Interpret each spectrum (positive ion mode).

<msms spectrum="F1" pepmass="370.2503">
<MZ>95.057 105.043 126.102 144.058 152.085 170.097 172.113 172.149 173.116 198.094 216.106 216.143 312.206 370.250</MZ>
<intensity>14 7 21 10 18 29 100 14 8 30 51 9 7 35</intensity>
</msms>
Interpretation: Tentative composition C22H32N3O2+. Estimated probability 0.77. RT 205 s.
Fragment ions: 370.250 C22H32N3O2+ precursor | 312.206 C19H26N3O+ loss of C3H6O | 172.113 C12H14N+ loss of C10H18N2O2 | 170.097 C12H12N+ | 126.102 C6H12N3+

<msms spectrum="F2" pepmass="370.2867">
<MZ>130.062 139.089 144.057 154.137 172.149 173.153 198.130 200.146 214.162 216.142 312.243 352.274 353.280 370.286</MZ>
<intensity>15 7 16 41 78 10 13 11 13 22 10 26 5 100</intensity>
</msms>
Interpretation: Precursor loses H2O to 352.274. No formula scored well. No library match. RT 209 s.

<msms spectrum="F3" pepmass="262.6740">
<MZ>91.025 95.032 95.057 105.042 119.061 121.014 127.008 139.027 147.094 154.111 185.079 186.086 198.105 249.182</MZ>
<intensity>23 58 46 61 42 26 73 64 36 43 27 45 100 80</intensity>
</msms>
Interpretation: No formula scored well. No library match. RT 211 s.

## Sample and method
Source: Boletus fibrillosus
Instrument: impact HD
Setting: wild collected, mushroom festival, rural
Extract: methanol
Material: mushroom fruiting body tissue
Title: Mount Pisgah Mushrooms 2019 Samples
